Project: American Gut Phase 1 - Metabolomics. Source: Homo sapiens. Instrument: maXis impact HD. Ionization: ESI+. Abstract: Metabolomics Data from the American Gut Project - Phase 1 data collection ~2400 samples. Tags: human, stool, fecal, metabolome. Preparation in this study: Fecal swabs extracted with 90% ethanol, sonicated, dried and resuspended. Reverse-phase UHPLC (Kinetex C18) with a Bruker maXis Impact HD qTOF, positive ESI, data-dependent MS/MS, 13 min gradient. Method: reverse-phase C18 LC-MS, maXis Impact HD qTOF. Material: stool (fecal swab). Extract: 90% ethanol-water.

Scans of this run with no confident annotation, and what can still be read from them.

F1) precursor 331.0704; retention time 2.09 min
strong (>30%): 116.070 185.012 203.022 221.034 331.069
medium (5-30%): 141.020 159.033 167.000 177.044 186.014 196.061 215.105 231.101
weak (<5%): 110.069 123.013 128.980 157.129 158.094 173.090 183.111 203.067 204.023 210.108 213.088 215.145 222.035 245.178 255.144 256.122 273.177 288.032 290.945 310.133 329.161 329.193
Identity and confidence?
Likely metal adduct ion.

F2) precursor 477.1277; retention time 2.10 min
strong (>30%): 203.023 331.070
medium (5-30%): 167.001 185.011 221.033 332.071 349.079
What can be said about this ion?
Likely metal adduct ion.

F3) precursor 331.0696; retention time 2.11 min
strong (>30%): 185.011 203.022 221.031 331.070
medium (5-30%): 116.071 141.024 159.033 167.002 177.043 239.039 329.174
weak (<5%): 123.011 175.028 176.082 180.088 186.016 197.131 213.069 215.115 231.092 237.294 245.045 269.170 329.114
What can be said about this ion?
Precursor loses C6H10O4 to 185.011. Low-mass fragments fit 116.071 C5H10NO2+. Tentative formulas, best first: C11H15N4O6S+ (80% of fragment height).

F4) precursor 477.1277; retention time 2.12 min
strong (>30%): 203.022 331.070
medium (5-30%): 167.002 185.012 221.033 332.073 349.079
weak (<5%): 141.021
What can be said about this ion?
Likely metal adduct ion.

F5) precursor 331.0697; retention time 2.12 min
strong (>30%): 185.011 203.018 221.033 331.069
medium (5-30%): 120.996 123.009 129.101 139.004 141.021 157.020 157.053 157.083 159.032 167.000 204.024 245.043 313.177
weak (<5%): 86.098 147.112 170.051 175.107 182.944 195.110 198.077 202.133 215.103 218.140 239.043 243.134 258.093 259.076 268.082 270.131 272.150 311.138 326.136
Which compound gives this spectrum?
Likely metal adduct ion.

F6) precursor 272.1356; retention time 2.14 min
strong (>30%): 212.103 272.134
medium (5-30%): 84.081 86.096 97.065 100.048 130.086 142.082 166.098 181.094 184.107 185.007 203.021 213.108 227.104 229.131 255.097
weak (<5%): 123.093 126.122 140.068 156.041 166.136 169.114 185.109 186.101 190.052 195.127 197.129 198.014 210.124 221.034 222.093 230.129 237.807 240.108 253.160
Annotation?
Low-mass fragments fit 97.065 C6H9O+, 86.096 C5H12N+, 84.081 C5H10N+.

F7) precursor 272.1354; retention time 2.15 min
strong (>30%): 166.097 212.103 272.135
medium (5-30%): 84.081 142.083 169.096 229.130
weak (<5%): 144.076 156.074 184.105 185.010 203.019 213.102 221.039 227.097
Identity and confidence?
Best ion formula, uncertain: C10H18N5O4+.
Annotated peaks: 84.081 C5H10N+ | 166.097 C8H12N3O+ | 169.096 C8H13N2O2+ | 212.103 C9H14N3O3+ loss of CH4N2O | 229.130 C9H17N4O3+ loss of HNCO | 272.135 C10H18N5O4+ precursor

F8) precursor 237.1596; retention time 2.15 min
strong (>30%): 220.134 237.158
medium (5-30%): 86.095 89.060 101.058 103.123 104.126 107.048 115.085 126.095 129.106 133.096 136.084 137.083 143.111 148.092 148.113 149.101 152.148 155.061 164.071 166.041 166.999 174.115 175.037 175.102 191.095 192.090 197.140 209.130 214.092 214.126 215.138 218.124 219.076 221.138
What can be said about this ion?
Best ion formula, uncertain: C13H21N2O2+.

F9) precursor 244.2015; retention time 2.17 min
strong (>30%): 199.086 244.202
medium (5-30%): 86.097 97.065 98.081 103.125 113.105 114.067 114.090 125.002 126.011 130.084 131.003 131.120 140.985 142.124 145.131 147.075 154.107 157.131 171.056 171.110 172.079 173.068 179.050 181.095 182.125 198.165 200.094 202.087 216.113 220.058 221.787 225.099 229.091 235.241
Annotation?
Best ion formula, uncertain: C12H26N3O2+. A better scan would help confirm this.

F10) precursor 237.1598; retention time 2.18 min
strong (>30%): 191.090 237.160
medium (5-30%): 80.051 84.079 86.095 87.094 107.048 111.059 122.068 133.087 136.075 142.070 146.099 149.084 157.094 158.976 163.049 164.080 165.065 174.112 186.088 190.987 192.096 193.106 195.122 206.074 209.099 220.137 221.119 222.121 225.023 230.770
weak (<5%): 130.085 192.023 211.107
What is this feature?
Best ion formula, uncertain: C13H21N2O2+.

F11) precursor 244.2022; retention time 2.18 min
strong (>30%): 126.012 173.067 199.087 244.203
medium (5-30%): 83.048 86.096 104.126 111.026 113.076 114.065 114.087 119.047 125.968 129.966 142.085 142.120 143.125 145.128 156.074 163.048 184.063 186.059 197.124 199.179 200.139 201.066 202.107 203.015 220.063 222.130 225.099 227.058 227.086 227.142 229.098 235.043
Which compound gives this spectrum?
Low-mass fragments fit 114.065 C4H8N3O+, 86.096 C5H12N+.

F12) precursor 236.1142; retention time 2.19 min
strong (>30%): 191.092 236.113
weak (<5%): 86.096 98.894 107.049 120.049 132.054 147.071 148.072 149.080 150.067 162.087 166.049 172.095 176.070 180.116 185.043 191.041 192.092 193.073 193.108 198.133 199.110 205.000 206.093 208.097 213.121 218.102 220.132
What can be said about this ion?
Best ion formula, uncertain: C10H14N5O2+.
Annotated peaks: 191.092 C9H11N4O+ loss of CH3NO | 193.108 C9H13N4O+ loss of HNCO | 218.102 C10H12N5O+ loss of H2O | 236.113 C10H14N5O2+ precursor

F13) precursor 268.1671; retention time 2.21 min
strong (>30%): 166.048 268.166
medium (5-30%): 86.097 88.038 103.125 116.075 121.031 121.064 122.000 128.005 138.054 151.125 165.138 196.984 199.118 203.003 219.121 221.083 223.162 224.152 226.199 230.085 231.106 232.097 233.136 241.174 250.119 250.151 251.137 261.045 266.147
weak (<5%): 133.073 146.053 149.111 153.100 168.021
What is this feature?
Best ion formula, uncertain: C13H22N3O3+. A better scan would help confirm this.

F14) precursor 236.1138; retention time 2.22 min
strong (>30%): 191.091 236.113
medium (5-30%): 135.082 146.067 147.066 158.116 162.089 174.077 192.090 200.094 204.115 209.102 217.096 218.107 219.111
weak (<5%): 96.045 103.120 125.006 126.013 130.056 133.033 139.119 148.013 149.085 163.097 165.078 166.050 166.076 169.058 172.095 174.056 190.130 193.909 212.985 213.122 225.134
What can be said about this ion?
Best ion formula, uncertain: C10H14N5O2+.
Annotated peaks: 96.045 C5H6NO+ | 147.066 C7H7N4+ loss of C3H7NO2 | 162.089 C8H10N4+• | 163.097 C8H11N4+ loss of C2H3NO2 | 174.077 C8H8N5+ loss of C2H6O2 | 191.091 C9H11N4O+ loss of CH3NO | 209.102 C9H13N4O2+ loss of HCN | 219.111 C10H13N5O+• | 236.113 C10H14N5O2+ precursor

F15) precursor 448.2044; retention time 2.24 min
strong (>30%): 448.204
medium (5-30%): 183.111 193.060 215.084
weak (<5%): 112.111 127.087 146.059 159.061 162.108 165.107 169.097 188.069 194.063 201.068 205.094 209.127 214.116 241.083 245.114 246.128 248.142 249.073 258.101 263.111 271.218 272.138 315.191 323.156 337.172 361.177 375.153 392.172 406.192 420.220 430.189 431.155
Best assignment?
Precursor loses C2H2O to 406.192. Low-mass fragments fit 127.087 C6H11N2O+, 112.111 C7H14N+.

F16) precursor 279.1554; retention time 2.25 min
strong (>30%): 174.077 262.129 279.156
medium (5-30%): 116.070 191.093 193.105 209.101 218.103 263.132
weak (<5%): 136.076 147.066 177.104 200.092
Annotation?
Low-mass fragments fit 116.070 C5H10NO2+.
